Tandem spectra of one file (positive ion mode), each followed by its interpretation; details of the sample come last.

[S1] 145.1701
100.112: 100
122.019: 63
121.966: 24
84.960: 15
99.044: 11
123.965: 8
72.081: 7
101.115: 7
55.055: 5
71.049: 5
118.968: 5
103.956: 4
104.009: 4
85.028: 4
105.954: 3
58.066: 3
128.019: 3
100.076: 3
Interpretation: Ion C8H21N2+, likely [M+H]+ of C8H20N2; structure open. Some main peaks are unassigned, so the spectrum may be mixed. Retention 5 s.

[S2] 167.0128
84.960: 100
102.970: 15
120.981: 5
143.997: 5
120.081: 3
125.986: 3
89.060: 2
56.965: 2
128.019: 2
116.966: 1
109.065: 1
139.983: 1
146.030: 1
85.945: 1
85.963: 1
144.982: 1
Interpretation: Likely inorganic or metal-containing ion. Retention 6 s.

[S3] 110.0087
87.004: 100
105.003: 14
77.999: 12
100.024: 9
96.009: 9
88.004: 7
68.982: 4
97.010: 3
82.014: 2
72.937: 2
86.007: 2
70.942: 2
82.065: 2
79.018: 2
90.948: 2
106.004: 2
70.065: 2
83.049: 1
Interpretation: Probably not a sample metabolite as such: magnesium adduct ion, MgC3H4NO2+. Retention 6 s.

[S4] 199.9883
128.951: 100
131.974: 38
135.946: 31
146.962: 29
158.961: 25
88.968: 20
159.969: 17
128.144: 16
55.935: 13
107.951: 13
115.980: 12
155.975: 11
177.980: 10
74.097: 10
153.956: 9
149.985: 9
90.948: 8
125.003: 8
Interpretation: Likely inorganic or metal-containing ion. Retention 6 s.

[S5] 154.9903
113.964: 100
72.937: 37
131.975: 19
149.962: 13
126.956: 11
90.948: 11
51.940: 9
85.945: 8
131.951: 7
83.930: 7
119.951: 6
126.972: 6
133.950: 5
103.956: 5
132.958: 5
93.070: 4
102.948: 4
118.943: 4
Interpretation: Likely inorganic or metal-containing ion. Retention 7 s.

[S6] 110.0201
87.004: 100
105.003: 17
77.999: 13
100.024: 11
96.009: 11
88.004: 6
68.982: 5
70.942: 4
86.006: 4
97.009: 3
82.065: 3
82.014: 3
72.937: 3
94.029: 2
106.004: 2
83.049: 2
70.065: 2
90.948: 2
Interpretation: Probably not a sample metabolite as such: magnesium adduct ion, MgC2H4N3O+. Retention 8 s.

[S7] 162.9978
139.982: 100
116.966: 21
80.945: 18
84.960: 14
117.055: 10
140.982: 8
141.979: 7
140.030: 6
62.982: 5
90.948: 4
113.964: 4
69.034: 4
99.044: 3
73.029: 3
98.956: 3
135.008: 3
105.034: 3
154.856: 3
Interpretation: Likely inorganic or metal-containing ion. Retention 9 s.

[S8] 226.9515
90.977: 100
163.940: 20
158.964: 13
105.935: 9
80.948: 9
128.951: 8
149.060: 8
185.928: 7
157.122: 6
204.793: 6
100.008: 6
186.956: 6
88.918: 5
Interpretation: Likely inorganic or metal-containing ion. Retention 11 s.

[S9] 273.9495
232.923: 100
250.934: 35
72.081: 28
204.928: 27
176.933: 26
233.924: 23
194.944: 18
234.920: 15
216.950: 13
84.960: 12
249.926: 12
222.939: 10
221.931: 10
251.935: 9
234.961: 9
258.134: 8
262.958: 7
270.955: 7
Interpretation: Likely inorganic or metal-containing ion. Retention 12 s.

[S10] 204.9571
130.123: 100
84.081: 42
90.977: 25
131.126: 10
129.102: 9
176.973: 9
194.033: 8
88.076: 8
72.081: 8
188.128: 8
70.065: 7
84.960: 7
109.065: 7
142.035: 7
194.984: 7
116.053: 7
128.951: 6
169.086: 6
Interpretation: Likely inorganic or metal-containing ion. A better scan would help confirm this. Retention 12 s.

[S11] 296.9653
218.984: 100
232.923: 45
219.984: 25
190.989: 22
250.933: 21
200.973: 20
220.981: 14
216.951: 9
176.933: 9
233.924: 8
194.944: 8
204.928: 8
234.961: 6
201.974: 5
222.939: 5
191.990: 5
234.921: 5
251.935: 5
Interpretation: Likely inorganic or metal-containing ion. Retention 12 s.

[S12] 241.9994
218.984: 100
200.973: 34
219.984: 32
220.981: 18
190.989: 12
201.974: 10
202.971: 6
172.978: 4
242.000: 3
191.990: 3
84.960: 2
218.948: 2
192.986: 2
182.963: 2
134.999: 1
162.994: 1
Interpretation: Likely inorganic or metal-containing ion. Retention 13 s.

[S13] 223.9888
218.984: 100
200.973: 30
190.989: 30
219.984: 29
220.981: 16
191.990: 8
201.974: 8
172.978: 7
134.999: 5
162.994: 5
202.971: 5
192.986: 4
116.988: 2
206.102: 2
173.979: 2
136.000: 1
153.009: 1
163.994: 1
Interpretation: Likely metal adduct ion. Retention 13 s.

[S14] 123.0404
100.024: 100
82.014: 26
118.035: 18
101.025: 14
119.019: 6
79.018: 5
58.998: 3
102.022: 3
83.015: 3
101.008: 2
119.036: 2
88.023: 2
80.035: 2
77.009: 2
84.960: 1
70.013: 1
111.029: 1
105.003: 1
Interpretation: Probably not a sample metabolite as such: magnesium adduct ion, MgC4H7N2O+. Retention 13 s.

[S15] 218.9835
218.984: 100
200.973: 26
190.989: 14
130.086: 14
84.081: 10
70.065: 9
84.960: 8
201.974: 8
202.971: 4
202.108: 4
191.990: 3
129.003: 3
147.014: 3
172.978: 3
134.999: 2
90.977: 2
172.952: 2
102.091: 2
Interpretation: Best ion formula, uncertain: C7H4N2NaO3S+. The call may need more than this one scan. Retention 13 s.

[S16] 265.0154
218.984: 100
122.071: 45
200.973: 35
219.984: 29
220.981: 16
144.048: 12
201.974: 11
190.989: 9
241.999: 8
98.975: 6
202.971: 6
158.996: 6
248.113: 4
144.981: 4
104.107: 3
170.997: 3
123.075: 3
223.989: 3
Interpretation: Likely inorganic or metal-containing ion. A better scan would help confirm this. Retention 14 s.

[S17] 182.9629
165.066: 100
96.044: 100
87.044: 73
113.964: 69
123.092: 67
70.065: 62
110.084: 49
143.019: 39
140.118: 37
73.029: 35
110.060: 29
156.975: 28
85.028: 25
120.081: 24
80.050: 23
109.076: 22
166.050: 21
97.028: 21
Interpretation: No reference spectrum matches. No confident formula. Retention 15 s.

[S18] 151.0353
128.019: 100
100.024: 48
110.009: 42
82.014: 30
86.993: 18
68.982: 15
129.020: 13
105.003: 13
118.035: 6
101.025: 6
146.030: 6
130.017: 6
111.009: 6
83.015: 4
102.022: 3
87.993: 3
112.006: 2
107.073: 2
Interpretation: Probably not a sample metabolite as such: magnesium adduct ion, MgC5H7N2O2+. Retention 15 s.

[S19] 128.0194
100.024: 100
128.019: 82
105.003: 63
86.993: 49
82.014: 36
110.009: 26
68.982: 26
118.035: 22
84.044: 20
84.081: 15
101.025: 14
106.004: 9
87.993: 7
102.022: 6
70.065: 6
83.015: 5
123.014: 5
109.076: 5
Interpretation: Probably not a sample metabolite as such: magnesium adduct ion, MgC3H6NO3+. Retention 15 s.

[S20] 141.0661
141.066: 100 [precursor]
95.060: 14 [C5H7N2+ loss of CH2O2]
96.044: 8 [C5H6NO+ loss of CH3NO]
113.964: 7
100.024: 6
123.055: 5 [C6H7N2O+ loss of H2O]
96.068: 4
124.039: 3 [C6H6NO2+ loss of NH3]
128.019: 3
119.019: 3
72.937: 2
82.014: 2
97.076: 2 [C5H9N2+ loss of CO2]
101.008: 2
84.081: 2
122.043: 2
122.060: 2
81.045: 1 [C4H5N2+ loss of C2H4O2]
Interpretation: Ion C6H9N2O2+, likely [M+H]+ of C6H8N2O2; structure open. Retention 16 s.

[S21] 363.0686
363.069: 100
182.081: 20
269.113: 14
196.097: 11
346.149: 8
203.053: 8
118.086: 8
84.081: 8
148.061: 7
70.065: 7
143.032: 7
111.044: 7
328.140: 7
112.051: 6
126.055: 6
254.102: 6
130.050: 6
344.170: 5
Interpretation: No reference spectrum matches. No confident formula. Fragments with one fitting formula: 148.061 C5H10NO4+, 130.050 C5H8NO3+, 126.055 C6H8NO2+, 118.086 C5H12NO2+, 112.051 C4H6N3O+, 111.044 C6H7O2+, 84.081 C5H10N+, 70.065 C4H8N+. Retention 17 s.

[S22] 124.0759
124.076: 100 [precursor]
84.960: 10
96.044: 10 [C5H6NO+ loss of C2H4]
80.050: 3 [C5H6N+ loss of C2H4O]
108.044: 1 [C6H6NO+ loss of CH4]
102.970: 1
100.024: 1
96.081: 1 [C6H10N+ loss of CO]
102.022: 1
97.048: 1
Interpretation: Ion C7H10NO+, likely [M+H]+ of C7H9NO; structure open. Retention 17 s.

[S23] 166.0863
166.086: 100 [precursor]
96.044: 9 [C5H6NO+ loss of C4H6O]
84.960: 6
74.024: 6 [C2H4NO2+ loss of C7H8]
150.055: 4 [C8H8NO2+ loss of CH4]
80.050: 4 [C5H6N+ loss of C4H6O2]
87.044: 3 [C4H7O2+ loss of C5H5N]
121.089: 3 [C8H11N+•]
148.076: 2 [C9H10NO+ loss of H2O]
72.081: 2
103.039: 2
75.026: 2
56.050: 2 [C3H6N+]
120.081: 1 [C8H10N+ loss of CH2O2]
122.060: 1 [C7H8NO+ loss of C2H4O]
149.027: 1
102.055: 1 [C4H8NO2+ loss of C5H4]
107.073: 1 [C7H9N+•]
Interpretation: Ion C9H12NO2+, likely [M+H]+ of C9H11NO2; structure open. Retention 18 s.
Ranked candidates for C9H11NO2 [M+H]+: 0.17 4-(Dimethylamino)benzoic acid, CN(C)c1ccc(C(=O)O)cc1; 0.83 something else

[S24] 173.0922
114.055: 100 [C5H8NO2+ loss of C2H5NO]
128.107: 84
173.092: 70 [precursor]
155.082: 57 [C7H11N2O2+ loss of H2O]
116.071: 57 [C5H10NO2+ loss of C2H3NO]
137.071: 42 [C7H9N2O+ loss of 2 H2O]
156.102: 42
70.065: 33 [C4H8N+]
156.066: 24 [C7H10NO3+ loss of NH3]
128.071: 23 [C6H10NO2+ loss of CH3NO]
128.951: 16
101.060: 13 [C5H9O2+ loss of C2H4N2O]
112.076: 11 [C6H10NO+ loss of CH3NO2]
110.096: 11
97.028: 10 [C5H5O2+ loss of C2H8N2O]
60.045: 10 [C2H6NO+]
72.081: 10 [C4H10N+]
86.060: 9 [C4H8NO+ loss of C3H5NO2]
Interpretation: Ion C7H13N2O3+, likely [M+H]+ of C7H12N2O3; structure open. Likely class: Carboxylic acids and derivatives. Retention 18 s.
Ranked candidates for C7H12N2O3 [M+H]+: 0.48 Glycyl-L-proline, NCC(=O)N1CCCC1C(=O)O; 0.52 something else

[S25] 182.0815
182.081: 100 [precursor]
96.044: 90 [C5H6NO+ loss of C4H6O2]
87.044: 84 [C4H7O2+ loss of C5H5NO]
113.964: 23
136.076: 21 [C8H10NO+ loss of CH2O2]
165.055: 8 [C9H9O3+ loss of NH3]
123.044: 6 [C7H7O2+ loss of C2H5NO]
141.959: 6
131.974: 5
97.048: 5
164.070: 4 [C9H10NO2+ loss of H2O]
165.066: 4
119.049: 4 [C8H7O+ loss of CH5NO2]
88.047: 4
124.039: 4 [C6H6NO2+ loss of C3H6O]
137.046: 4
147.044: 3
159.969: 3
Interpretation: [M+H]+ of C9H11NO3; best candidate, uncertain: Tyrosine, NC(Cc1ccc(O)cc1)C(=O)O. Retention 18 s.
Ranked candidates for C9H11NO3 [M+H]+: 0.66 Tyrosine, NC(Cc1ccc(O)cc1)C(=O)O; 0.34 something else

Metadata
Organism: Homo sapiens
Mass spectrometer: Q Exactive
Clinical group: schizophrenia
Method: positive mode, Q Exactive
Material: stool
Dataset: Schizophrenia and aging study
Tags: Metabolomics, Stool, LC/MS
Repository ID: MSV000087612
